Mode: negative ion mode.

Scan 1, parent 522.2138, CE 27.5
strong (>30%): 312.1244 [C18H18NO4-] 460.1774 [C27H26NO6- (C2H6O2 lost)]
medium (5-30%): 134.0374 [C8H6O2-•] 135.0451 [C8H7O2-] 148.0529 [C9H8O2-•] 149.0243 [C8H5O3-] 149.0607 [C9H9O2-] 150.0320 178.0509 [C9H8NO3-] 297.1007 [C17H15NO4-•] 311.1169 [C18H17NO4-•] 522.2090 [C29H32NO8- precursor]
weak (<5%): 133.0295 [C8H5O2-] 164.0483 190.0511 [C10H8NO3-] 402.1341 416.1537 417.1604
Tentative composition C29H32NO8-.

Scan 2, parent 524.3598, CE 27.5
strong (>30%): 150.0561 [C8H8NO2-] 168.0666 [C8H10NO3-] 524.3601 [C29H50NO7- precursor]
medium (5-30%): 59.0138 [C2H3O2-] 96.0455 [C5H6NO-] 122.0610 [C7H8NO-] 124.0767 [C7H10NO-] 140.0717 [C7H10NO2-] 212.0571 [C9H10NO5-] 293.2856 [C20H37O-] 506.3488 [C29H48NO6- (H2O lost)]
weak (<5%): 70.0297 [C3H4NO-] 106.0660 [C7H8N-] 108.0456 [C6H6NO-] 140.0350 [C6H6NO3-] 158.0829 [C7H12NO3-] 194.0453 [C9H8NO4-] 281.2853 [C19H37O-]
Tentative composition C29H50NO7-.

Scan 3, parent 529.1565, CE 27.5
strong (>30%): 93.0344 [C6H5O-] 149.0607 [C9H9O2-] 193.0506 [C10H9O4-] 529.1566 [C23H29O14- precursor]
medium (5-30%): 87.0087 [C3H3O3-] 111.0450 [C6H7O2-] 134.0374 [C8H6O2-•] 155.0353 [C7H7O4-] 173.0454 [C7H9O5-] 178.0269 [C9H6O4-•] 355.1036 [C16H19O9-]
weak (<5%): 67.0189 191.0558
[M-H]- of C23H30O14; a weak lead is COc1cc(C=CC(=O)OC2CC(O)(C(=O)O)CC(O)C2O)ccc1OC1OC(CO)C(O)C(O)C1O or something close to it.
Possible structures for C23H30O14 [M-H]- (probability): COc1cc(C=CC(=O)OC2CC(O)(C(=O)O)CC(O)C2O)ccc1OC1OC(CO)C(O)C(O)C1O, p=19%; COc1cc(C=CC(=O)OC2C(O)CC(O)(C(=O)O)CC2O)ccc1OC1OC(CO)C(O)C(O)C1O (in silico), p=3%; something else, p=78%

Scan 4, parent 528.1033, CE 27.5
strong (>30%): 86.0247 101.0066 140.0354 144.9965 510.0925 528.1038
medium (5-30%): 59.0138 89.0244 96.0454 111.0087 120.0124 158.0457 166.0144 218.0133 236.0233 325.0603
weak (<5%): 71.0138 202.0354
Candidate ion formulas, none certain: C18H26NO15S-, score 0.22. Neutral losses: H2O to 510.0925. By mass alone: 140.0354 C6H6NO3-, 111.0087 C5H3O3-, 96.0454 C5H6NO-, 89.0244 C3H5O3-, 86.0247 C3H4NO2-, 71.0138 C3H3O2-, 59.0138 C2H3O2-.

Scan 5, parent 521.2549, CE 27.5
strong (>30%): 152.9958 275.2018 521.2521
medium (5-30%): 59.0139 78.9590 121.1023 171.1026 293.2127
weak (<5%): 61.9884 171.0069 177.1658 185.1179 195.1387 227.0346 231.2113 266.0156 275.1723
By mass alone: 171.1026 C9H15O3-, 121.1023 C9H13-, 59.0139 C2H3O2-.

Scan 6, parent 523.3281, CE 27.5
strong (>30%): 277.2175 [C18H29O2-]
medium (5-30%): 59.0138 [C2H3O2-] 152.9962 263.1142 [C11H19O7-]
weak (<5%): 71.0138 78.9591 101.0243
Tentative composition C29H47O8-.

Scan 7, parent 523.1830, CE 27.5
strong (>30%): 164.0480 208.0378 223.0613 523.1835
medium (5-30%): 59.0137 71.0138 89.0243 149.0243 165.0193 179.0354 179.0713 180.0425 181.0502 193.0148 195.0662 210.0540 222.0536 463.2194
Candidate ion formulas, none certain: C25H31O12-, score 0.81; C26H35O7S2-, score 0.12. Top candidate: [M-H]- of C25H32O12. If C25H31O12-: main product ions: 223.0613 C11H11O5-, 195.0662 C10H11O4-, 193.0148 C9H5O5-, 181.0502 C9H9O4-, 179.0713 C10H11O3-, 179.0354 C9H7O4-, 165.0193 C8H5O4-, 149.0243 C8H5O3-, 89.0243 C3H5O3-, 71.0138 C3H3O2-, 59.0137 C2H3O2-.

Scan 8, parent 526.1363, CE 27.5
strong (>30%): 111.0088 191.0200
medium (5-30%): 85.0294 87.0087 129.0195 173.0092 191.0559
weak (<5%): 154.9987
Candidate ion formulas, none certain: C26H24NO11-, score 0.79. Top candidate: [M-H]- of C26H25NO11. If C26H24NO11-: fragments: 191.0559 C7H11O6-, 191.0200 C6H7O7-, 173.0092 C6H5O6-, 129.0195 C5H5O4-, 111.0088 C5H3O3-, 87.0087 C3H3O3-, 85.0294 C4H5O2-.

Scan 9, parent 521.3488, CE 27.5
strong (>30%): 125.0972 [C8H13O-] 187.0976 [C9H15O4-] 277.2175 [C18H29O2-] 521.3470 [C30H49O7- precursor]
medium (5-30%): 97.0659 [C6H9O-] 243.1246 [C12H19O5-] 261.1339 [C12H21O6-]
Tentative composition C30H49O7-.

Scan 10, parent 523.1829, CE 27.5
strong (>30%): 179.0352 [C9H7O4-] 180.0431 [C9H8O4-•] 195.0665 [C10H11O4-] 463.2200 523.1795 [C25H31O12- precursor]
medium (5-30%): 71.0138 [C3H3O2-] 72.9931 [C2HO3-] 87.0088 [C3H3O3-] 101.0245 [C4H5O3-] 165.0194 [C8H5O4-] 194.0582 [C10H10O4-•] 197.0457 [C9H9O5-] 209.0818 [C11H13O4-] 210.0534 [C10H10O5-•] 225.0767 [C11H13O5-] 372.1223 [C20H20O7-•] 387.1451 [C21H23O7-] 435.1661 [C22H27O9- (C3H4O3 lost)]
C25H31O12-; most likely C24H30O10 as [M+HCOO]-. No structure assigned.

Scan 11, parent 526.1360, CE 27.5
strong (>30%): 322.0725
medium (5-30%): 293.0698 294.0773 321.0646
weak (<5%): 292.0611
Candidate ion formulas, none certain: C26H24NO11-, score 0.72. Top candidate: [M-H]- of C26H25NO11. If C26H24NO11-: main product ions: 322.0725 C18H12NO5-, 294.0773 C17H12NO4-.

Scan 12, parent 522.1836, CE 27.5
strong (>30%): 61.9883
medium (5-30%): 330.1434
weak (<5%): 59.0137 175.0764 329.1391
Unknown.

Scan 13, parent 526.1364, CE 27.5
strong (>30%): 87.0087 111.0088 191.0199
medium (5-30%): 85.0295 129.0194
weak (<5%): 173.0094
Candidate ion formulas, none certain: C26H24NO11-, score 0.56. Top candidate: [M-H]- of C26H25NO11. If C26H24NO11-: main product ions: 191.0199 C6H7O7-, 173.0094 C6H5O6-, 129.0194 C5H5O4-, 111.0088 C5H3O3-, 87.0087 C3H3O3-, 85.0295 C4H5O2-.

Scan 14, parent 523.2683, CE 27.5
strong (>30%): 152.9958 [C3H6O5P-] 171.1026 [C9H15O3-] 277.2176 [C18H29O2-] 295.2278 [C18H31O3-] 523.2681 [C24H44O10P- precursor]
medium (5-30%): 78.9590 [O3P-]
weak (<5%): 59.0137 [C2H3O2-] 173.0448 227.0319 [C6H12O7P-] 245.0445 285.0262 440.0977 505.4175
C24H44O10P-; most likely C24H45O10P as [M-H]-. No structure assigned. Likely class: Glycerophospholipids.

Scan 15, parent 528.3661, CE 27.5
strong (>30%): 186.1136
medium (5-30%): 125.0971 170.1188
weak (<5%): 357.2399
Candidate ion formulas, none certain: C27H50N3O7-, score 0.12. By mass alone: 170.1188 C9H16NO2-, 125.0971 C8H13O-.

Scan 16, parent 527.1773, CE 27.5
strong (>30%): 175.0401 [C10H7O3-] 439.1616 [C21H27O10- (C3H4O3 lost)]
medium (5-30%): 134.0375 160.0166 193.0506 [C10H9O4-] 527.1777 [C24H31O13- precursor]
weak (<5%): 149.0610
C24H31O13-; most likely C24H32O13 as [M-H]-. No structure assigned.

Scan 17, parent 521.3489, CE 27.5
strong (>30%): 125.0971 [C8H13O-] 187.0976 [C9H15O4-] 277.2179 [C18H29O2-] 521.3489 [C30H49O7- precursor]
medium (5-30%): 97.0659 [C6H9O-] 243.1231 [C12H19O5-] 261.1336 [C12H21O6-]
Tentative composition C30H49O7-.

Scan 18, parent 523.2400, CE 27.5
strong (>30%): 75.0087 [C2H3O3-]
medium (5-30%): 447.2239 [C21H35O10- (C2H4O3 lost)] 523.2408 [C23H39O13- precursor]
C23H39O13-; most likely C22H38O11 as [M+HCOO]-. No structure assigned.

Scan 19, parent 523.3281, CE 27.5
strong (>30%): 277.2176 [C18H29O2-]
Tentative composition C29H47O8-.

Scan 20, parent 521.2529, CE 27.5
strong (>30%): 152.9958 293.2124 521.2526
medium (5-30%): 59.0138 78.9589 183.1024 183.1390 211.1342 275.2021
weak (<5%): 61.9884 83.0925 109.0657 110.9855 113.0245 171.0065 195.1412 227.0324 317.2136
Candidate ion formulas, none certain: C24H42O10P-, score 0.78. Top candidate: [M-H]- of C24H43O10P. If C24H42O10P-: fragments: 317.2136 C20H29O3-, 293.2124 C18H29O3-, 275.2021 C18H27O2-, 227.0324 C6H12O7P-, 211.1342 C12H19O3-, 183.1390 C11H19O2-, 183.1024 C10H15O3-, 171.0065 C3H8O6P-, 152.9958 C3H6O5P-, 109.0657 C7H9O-, 78.9589 O3P-, 59.0138 C2H3O2-.

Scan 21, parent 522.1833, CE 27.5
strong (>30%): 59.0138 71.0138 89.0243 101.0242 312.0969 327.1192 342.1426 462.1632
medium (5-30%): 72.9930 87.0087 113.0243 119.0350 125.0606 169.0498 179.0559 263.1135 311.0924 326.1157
Neutral losses: C2H4O2 to 462.1632. By mass alone: 113.0243 C5H5O3-, 101.0242 C4H5O3-, 89.0243 C3H5O3-, 87.0087 C3H3O3-, 72.9930 C2HO3-, 71.0138 C3H3O2-, 59.0138 C2H3O2-.

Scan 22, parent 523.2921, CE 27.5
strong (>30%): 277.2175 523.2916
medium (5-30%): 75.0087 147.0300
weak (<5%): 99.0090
Candidate ion formulas, none certain: C28H43O9-, score 0.70. Top candidate: [M-H]- of C28H44O9. If C28H43O9-: assigned ions: 277.2175 C18H29O2-, 147.0300 C5H7O5-, 75.0087 C2H3O3-.

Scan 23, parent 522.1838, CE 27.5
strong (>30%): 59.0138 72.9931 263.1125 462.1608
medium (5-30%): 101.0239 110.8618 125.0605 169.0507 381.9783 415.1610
By mass alone: 101.0239 C4H5O3-, 72.9931 C2HO3-, 59.0138 C2H3O2-.

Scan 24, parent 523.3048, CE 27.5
strong (>30%): 295.2644 [C19H35O2-] 523.3054 [C25H48O9P- precursor]
medium (5-30%): 78.9590 [O3P-] 152.9962 [C3H6O5P-]
Tentatively the lipid LPG 19:1 (C25H49O9P, [M-H]-).

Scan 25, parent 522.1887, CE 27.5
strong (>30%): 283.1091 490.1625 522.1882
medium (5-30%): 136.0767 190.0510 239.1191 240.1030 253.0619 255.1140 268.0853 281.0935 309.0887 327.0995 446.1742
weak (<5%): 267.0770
Candidate ion formulas, none certain: C27H28N3O8-, score 0.24. Neutral losses: CH4O to 490.1625. By mass alone: 136.0767 C8H10NO-.

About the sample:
Organism listed for the study: Coptis chinensis
Acquired on: Q Exactive
Project: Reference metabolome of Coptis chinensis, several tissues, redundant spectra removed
